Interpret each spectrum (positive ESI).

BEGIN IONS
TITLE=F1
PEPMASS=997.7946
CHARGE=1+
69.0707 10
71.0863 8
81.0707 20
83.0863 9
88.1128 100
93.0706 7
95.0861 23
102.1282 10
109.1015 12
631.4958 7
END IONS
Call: Ion formula probably C58H109O12+. Another ion of the same compound would help confirm this. Some main peaks are unassigned, so the spectrum may be mixed. Retention time: 12.1 min.

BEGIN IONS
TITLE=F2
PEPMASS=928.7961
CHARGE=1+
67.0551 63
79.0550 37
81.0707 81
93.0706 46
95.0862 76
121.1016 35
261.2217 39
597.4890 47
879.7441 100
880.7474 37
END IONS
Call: Ion formula probably C58H106NO7+. Retention time: 12.2 min.
Fragment ions: m/z 879.7441 C57H99O6+; m/z 597.4890 C39H65O4+; m/z 261.2217 C18H29O+; m/z 121.1016 C9H13+; m/z 95.0862 C7H11+; m/z 93.0706 C7H9+; m/z 81.0707 C6H9+; m/z 79.0550 C6H7+; m/z 67.0551 C5H7+

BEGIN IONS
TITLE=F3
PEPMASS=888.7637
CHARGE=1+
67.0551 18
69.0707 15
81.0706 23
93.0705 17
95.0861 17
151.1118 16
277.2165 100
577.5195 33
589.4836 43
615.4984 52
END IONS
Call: Ion formula probably C55H102NO7+. Retention time: 12.0 min.
Fragment ions: m/z 615.4984 C39H67O5+; m/z 589.4836 C37H65O5+; m/z 577.5195 C37H69O4+; m/z 277.2165 C18H29O2+; m/z 151.1118 C10H15O+; m/z 95.0861 C7H11+; m/z 93.0705 C7H9+; m/z 81.0706 C6H9+; m/z 69.0707 C5H9+; m/z 67.0551 C5H7+

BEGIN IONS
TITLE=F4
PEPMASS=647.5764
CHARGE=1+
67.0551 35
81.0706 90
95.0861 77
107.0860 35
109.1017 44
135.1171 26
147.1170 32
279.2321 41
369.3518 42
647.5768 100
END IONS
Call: Tentatively the lipid CE 18:3 (C45H74O2, [M+H]+). Retention time: 12.5 min.
Fragment ions: m/z 647.5768 C45H75O2+ precursor; m/z 369.3518 C27H45+; m/z 279.2321 C18H31O2+; m/z 147.1170 C11H15+; m/z 135.1171 C10H15+; m/z 109.1017 C8H13+; m/z 107.0860 C8H11+; m/z 95.0861 C7H11+; m/z 81.0706 C6H9+; m/z 67.0551 C5H7+

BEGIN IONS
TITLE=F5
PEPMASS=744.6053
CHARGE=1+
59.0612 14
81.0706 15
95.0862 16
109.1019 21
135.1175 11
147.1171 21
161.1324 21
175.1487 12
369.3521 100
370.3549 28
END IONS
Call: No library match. No formula scored well. Low-mass fragments fit 147.1171 C11H15+, 135.1175 C10H15+, 109.1019 C8H13+, 95.0862 C7H11+, 81.0706 C6H9+, 59.0612 C2H7N2+. Retention time: 12.2 min.

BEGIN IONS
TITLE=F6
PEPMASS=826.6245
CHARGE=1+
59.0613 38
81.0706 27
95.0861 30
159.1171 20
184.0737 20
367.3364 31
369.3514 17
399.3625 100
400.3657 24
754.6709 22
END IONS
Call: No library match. No formula scored well. Low-mass fragments fit 159.1171 C12H15+, 95.0861 C7H11+, 81.0706 C6H9+, 59.0613 C2H7N2+. Retention time: 12.2 min.

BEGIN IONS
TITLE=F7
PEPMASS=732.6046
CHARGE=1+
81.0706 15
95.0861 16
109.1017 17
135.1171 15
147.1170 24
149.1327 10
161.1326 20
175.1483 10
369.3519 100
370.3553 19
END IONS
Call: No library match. No formula scored well. Low-mass fragments fit 161.1326 C12H17+, 149.1327 C11H17+, 147.1170 C11H15+, 135.1171 C10H15+, 109.1017 C8H13+, 95.0861 C7H11+, 81.0706 C6H9+. Retention time: 12.3 min.

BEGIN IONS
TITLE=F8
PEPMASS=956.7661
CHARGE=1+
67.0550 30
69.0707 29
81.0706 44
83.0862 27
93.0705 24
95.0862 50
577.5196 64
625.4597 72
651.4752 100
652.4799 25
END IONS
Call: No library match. No formula scored well. Low-mass fragments fit 95.0862 C7H11+, 93.0705 C7H9+, 83.0862 C6H11+, 81.0706 C6H9+, 69.0707 C5H9+, 67.0550 C5H7+. Retention time: 12.1 min.

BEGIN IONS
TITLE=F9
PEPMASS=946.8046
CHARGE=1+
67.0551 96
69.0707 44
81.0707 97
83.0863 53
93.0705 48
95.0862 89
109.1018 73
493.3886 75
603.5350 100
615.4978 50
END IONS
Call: Ion formula probably C58H108NO8+. Retention time: 12.1 min.
Fragment ions: m/z 615.4978 C39H67O5+; m/z 603.5350 C39H71O4+; m/z 493.3886 C30H53O5+; m/z 109.1018 C8H13+; m/z 95.0862 C7H11+; m/z 93.0705 C7H9+; m/z 83.0863 C6H11+; m/z 81.0707 C6H9+; m/z 69.0707 C5H9+; m/z 67.0551 C5H7+

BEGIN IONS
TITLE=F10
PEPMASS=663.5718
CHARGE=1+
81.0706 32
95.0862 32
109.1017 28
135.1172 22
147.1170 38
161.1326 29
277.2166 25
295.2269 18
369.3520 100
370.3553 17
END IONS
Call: Ion C45H75O3+, likely [M+H]+ of C45H74O3; structure open. Likely class: Steroids and steroid derivatives. Retention time: 12.1 min.
Fragment ions: m/z 369.3520 C27H45+; m/z 295.2269 C18H31O3+; m/z 277.2166 C18H29O2+; m/z 161.1326 C12H17+; m/z 147.1170 C11H15+; m/z 135.1172 C10H15+; m/z 109.1017 C8H13+; m/z 95.0862 C7H11+; m/z 81.0706 C6H9+

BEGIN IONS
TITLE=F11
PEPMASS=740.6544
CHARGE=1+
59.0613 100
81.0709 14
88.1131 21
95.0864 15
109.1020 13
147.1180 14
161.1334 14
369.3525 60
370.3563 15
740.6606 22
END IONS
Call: Ion formula probably C48H86NO4+. A better scan would help confirm this. Retention time: 11.9 min.
Fragment ions: m/z 740.6606 C48H86NO4+ precursor; m/z 369.3525 C27H45+; m/z 161.1334 C12H17+; m/z 147.1180 C11H15+; m/z 109.1020 C8H13+; m/z 95.0864 C7H11+; m/z 81.0709 C6H9+

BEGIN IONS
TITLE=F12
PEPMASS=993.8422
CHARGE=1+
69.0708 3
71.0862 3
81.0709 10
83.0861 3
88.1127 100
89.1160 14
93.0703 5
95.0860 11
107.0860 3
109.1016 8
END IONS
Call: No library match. No formula scored well. Low-mass fragments fit 109.1016 C8H13+, 95.0860 C7H11+, 93.0703 C7H9+, 88.1127 C5H14N+, 81.0709 C6H9+. Retention time: 11.9 min.

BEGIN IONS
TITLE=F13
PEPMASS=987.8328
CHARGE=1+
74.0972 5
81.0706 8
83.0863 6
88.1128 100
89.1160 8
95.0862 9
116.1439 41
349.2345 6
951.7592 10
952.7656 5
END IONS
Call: Ion formula probably C60H111N2O8+. Another ion of the same compound would help confirm this. Retention time: 11.9 min.
Fragment ions: m/z 349.2345 C16H33N2O6+; m/z 116.1439 C7H18N+; m/z 95.0862 C7H11+; m/z 88.1128 C5H14N+; m/z 83.0863 C6H11+; m/z 81.0706 C6H9+; m/z 74.0972 C4H12N+

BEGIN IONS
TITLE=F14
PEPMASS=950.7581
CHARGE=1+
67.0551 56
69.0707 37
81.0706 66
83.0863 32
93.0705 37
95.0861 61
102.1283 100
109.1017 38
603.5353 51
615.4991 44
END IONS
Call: Ion formula probably C63H100NO5+. Another ion of the same compound would help confirm this. Retention time: 12.1 min.
Fragment ions: m/z 603.5353 C39H71O4+; m/z 109.1017 C8H13+; m/z 102.1283 C6H16N+; m/z 95.0861 C7H11+; m/z 93.0705 C7H9+; m/z 83.0863 C6H11+; m/z 81.0706 C6H9+; m/z 69.0707 C5H9+; m/z 67.0551 C5H7+

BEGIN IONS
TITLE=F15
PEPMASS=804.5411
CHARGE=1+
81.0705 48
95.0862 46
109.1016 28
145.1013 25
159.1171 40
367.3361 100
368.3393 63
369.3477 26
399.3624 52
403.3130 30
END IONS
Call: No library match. No formula scored well. Low-mass fragments fit 159.1171 C12H15+, 145.1013 C11H13+, 109.1016 C8H13+, 95.0862 C7H11+, 81.0705 C6H9+. Retention time: 12.5 min.

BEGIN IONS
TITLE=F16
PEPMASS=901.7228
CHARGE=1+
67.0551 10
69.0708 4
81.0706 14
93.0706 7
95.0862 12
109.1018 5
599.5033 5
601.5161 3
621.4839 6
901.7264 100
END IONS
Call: Ion formula probably C57H98NaO6+. Retention time: 12.5 min.
Fragment ions: m/z 901.7264 C57H98NaO6+ precursor; m/z 621.4839 C39H66NaO4+; m/z 601.5161 C37H70NaO4+; m/z 109.1018 C8H13+; m/z 95.0862 C7H11+; m/z 93.0706 C7H9+; m/z 81.0706 C6H9+; m/z 69.0708 C5H9+; m/z 67.0551 C5H7+

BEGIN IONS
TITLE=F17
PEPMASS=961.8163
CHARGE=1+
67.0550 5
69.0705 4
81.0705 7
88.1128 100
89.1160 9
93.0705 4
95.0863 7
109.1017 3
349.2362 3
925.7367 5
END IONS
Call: Ion formula probably C58H109N2O8+. Another ion of the same compound would help confirm this. Retention time: 11.9 min.
Fragment ions: m/z 95.0863 C7H11+; m/z 88.1128 C5H14N+; m/z 81.0705 C6H9+; m/z 67.0550 C5H7+

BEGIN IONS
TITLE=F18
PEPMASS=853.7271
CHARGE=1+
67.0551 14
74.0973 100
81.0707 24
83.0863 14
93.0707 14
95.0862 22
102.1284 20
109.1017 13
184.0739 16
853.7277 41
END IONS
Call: Ion formula probably C53H98NaO6+. A better scan would help confirm this. Retention time: 12.4 min.
Fragment ions: m/z 853.7277 C53H98NaO6+ precursor; m/z 109.1017 C8H13+; m/z 95.0862 C7H11+; m/z 93.0707 C7H9+; m/z 83.0863 C6H11+; m/z 81.0707 C6H9+; m/z 67.0551 C5H7+

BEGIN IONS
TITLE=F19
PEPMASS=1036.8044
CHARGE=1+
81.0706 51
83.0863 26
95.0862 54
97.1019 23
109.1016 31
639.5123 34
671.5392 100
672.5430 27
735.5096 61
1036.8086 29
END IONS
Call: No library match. No formula scored well. Low-mass fragments fit 109.1016 C8H13+, 97.1019 C7H13+, 95.0862 C7H11+, 83.0863 C6H11+, 81.0706 C6H9+. Retention time: 12.6 min.

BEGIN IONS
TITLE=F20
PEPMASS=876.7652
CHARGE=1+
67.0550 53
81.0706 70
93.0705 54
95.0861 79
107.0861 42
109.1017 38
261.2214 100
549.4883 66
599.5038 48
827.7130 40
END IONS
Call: Ion formula probably C54H102NO7+. Retention time: 12.2 min.
Fragment ions: m/z 827.7130 C53H95O6+; m/z 549.4883 C35H65O4+; m/z 261.2214 C18H29O+; m/z 109.1017 C8H13+; m/z 107.0861 C8H11+; m/z 95.0861 C7H11+; m/z 93.0705 C7H9+; m/z 81.0706 C6H9+; m/z 67.0550 C5H7+

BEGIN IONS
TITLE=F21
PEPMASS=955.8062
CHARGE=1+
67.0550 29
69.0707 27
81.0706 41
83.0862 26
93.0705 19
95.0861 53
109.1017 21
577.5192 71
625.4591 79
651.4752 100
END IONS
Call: Ion formula probably C59H107N2O7+. Another ion of the same compound would help confirm this. Retention time: 12.1 min.
Fragment ions: m/z 109.1017 C8H13+; m/z 95.0861 C7H11+; m/z 93.0705 C7H9+; m/z 83.0862 C6H11+; m/z 81.0706 C6H9+; m/z 69.0707 C5H9+; m/z 67.0550 C5H7+

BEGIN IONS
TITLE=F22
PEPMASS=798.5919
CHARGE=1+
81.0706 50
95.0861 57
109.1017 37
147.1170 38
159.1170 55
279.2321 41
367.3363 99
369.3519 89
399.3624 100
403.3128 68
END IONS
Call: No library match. No formula scored well. Low-mass fragments fit 159.1170 C12H15+, 147.1170 C11H15+, 109.1017 C8H13+, 95.0861 C7H11+, 81.0706 C6H9+. Retention time: 12.4 min.

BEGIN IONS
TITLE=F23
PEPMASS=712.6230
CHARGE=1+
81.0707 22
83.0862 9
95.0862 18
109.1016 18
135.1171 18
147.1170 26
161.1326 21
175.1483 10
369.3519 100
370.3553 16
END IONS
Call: Tentatively CCCCCCCCC=CCCCCCCCC(=O)OC(=O)OC1CCC2(C)C(=CCC3C2CCC2(C)C(C(C)CCCC(C)C)CCC32)C1 or a related isomer (C46H78O4, [M+NH4]+). Likely class: Steroids and steroid derivatives. Retention time: 11.9 min.
Fragment ions: m/z 369.3519 C27H45+; m/z 175.1483 C13H19+; m/z 161.1326 C12H17+; m/z 147.1170 C11H15+; m/z 135.1171 C10H15+; m/z 109.1016 C8H13+; m/z 95.0862 C7H11+; m/z 83.0862 C6H11+; m/z 81.0707 C6H9+

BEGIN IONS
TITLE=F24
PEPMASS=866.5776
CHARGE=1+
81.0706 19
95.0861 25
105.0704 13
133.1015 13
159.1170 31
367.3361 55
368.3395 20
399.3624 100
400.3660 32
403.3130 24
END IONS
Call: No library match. No formula scored well. Low-mass fragments fit 159.1170 C12H15+, 133.1015 C10H13+, 105.0704 C8H9+, 95.0861 C7H11+, 81.0706 C6H9+. Retention time: 12.2 min.

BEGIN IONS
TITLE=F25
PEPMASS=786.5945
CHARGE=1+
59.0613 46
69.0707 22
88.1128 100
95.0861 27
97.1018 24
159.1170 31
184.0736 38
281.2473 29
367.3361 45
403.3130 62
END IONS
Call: Ion formula probably C44H85NO8P+. The call may need more than this one scan. Retention time: 12.2 min.
Fragment ions: m/z 367.3361 C27H43+; m/z 281.2473 C18H33O2+; m/z 159.1170 C12H15+; m/z 97.1018 C7H13+; m/z 95.0861 C7H11+; m/z 88.1128 C5H14N+; m/z 69.0707 C5H9+

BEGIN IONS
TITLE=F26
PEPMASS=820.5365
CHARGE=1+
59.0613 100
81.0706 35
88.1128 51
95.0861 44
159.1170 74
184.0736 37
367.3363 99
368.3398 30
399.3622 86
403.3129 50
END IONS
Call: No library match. No formula scored well. Low-mass fragments fit 159.1170 C12H15+, 95.0861 C7H11+, 88.1128 C5H14N+, 81.0706 C6H9+, 59.0613 C2H7N2+. Retention time: 12.2 min.

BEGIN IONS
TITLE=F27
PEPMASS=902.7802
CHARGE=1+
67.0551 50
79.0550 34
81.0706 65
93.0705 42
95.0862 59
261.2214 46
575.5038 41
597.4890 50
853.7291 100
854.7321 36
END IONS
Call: Ion formula probably C56H104NO7+. Retention time: 12.3 min.
Fragment ions: m/z 853.7291 C55H97O6+; m/z 575.5038 C37H67O4+; m/z 261.2214 C18H29O+; m/z 95.0862 C7H11+; m/z 93.0705 C7H9+; m/z 81.0706 C6H9+; m/z 79.0550 C6H7+; m/z 67.0551 C5H7+

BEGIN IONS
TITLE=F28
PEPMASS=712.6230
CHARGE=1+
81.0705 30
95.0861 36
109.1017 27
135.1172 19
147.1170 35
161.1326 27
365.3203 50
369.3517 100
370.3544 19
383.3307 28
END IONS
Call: Tentatively CCCCCCCCC=CCCCCCCCC(=O)OC(=O)OC1CCC2(C)C(=CCC3C2CCC2(C)C(C(C)CCCC(C)C)CCC32)C1 or a related isomer (C46H78O4, [M+NH4]+). Likely class: Steroids and steroid derivatives. Retention time: 12.1 min.
Fragment ions: m/z 383.3307 C27H43O+; m/z 369.3517 C27H45+; m/z 365.3203 C27H41+; m/z 161.1326 C12H17+; m/z 147.1170 C11H15+; m/z 135.1172 C10H15+; m/z 109.1017 C8H13+; m/z 95.0861 C7H11+; m/z 81.0705 C6H9+

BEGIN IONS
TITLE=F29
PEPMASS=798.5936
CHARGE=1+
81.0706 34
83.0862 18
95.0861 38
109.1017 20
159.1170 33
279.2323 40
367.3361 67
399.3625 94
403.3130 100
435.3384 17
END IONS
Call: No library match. No formula scored well. Low-mass fragments fit 159.1170 C12H15+, 109.1017 C8H13+, 95.0861 C7H11+, 83.0862 C6H11+, 81.0706 C6H9+. Retention time: 12.2 min.

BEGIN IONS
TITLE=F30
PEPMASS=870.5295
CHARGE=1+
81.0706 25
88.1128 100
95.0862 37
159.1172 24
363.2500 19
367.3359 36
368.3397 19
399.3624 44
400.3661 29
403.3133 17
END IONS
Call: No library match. No formula scored well. Low-mass fragments fit 159.1172 C12H15+, 95.0862 C7H11+, 88.1128 C5H14N+, 81.0706 C6H9+. Retention time: 12.2 min.

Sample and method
Species: Homo sapiens
Study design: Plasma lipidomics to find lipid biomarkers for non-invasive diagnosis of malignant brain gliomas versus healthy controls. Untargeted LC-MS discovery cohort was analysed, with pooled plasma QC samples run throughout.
Material: plasma
Extract: chloroform/methanol (2:1)
Study: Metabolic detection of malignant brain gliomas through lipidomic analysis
